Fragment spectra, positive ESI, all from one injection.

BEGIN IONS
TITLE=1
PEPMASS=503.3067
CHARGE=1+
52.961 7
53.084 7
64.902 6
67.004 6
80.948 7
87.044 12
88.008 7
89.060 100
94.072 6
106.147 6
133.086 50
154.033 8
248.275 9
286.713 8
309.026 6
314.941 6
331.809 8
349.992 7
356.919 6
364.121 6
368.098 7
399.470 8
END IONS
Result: Likely undecaethylene glycol, OCCOCCOCCOCCOCCOCCOCCOCCOCCOCCOCCO (C22H46O12, [M+H]+). (p = 0.74). RT 2.9 min.
Peak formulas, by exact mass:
- 87.044 C4H7O2+
- 89.060 C4H9O2+
- 133.086 C6H13O3+
Ranked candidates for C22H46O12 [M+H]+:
- undecaethylene glycol, OCCOCCOCCOCCOCCOCCOCCOCCOCCOCCOCCO (74%)
- none of these (26%)

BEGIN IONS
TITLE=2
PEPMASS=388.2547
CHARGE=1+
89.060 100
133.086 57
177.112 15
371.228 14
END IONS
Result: Likely Octaethylene glycol, OCCOCCOCCOCCOCCOCCOCCOCCO (C16H34O9, [M+NH4]+). (p = 0.89). RT 2.5 min.
Peak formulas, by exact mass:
- 89.060 C4H9O2+
- 133.086 C6H13O3+
- 177.112 C8H17O4+
- 371.228 C16H35O9+
Ranked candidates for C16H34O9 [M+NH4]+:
- Octaethylene glycol, OCCOCCOCCOCCOCCOCCOCCOCCO (89%)
- none of these (11%)

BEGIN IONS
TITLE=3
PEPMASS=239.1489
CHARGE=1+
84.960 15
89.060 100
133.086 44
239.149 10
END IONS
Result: Likely pentaethylene glycol, OCCOCCOCCOCCOCCO (C10H22O6, [M+H]+). (p = 0.83). RT 0.9 min.
Peak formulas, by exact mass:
- 89.060 C4H9O2+
- 133.086 C6H13O3+
- 239.149 precursor
Ranked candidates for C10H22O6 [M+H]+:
- pentaethylene glycol, OCCOCCOCCOCCOCCO (83%)
- none of these (17%)

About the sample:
Acquired on: Q Exactive
Sample metadata: method: C18 reverse phase, positive ESI, Q Exactive; run type: standard; material: cholic acid conjugated with Ile
Dataset: ONR Primary Bile acids
MassIVE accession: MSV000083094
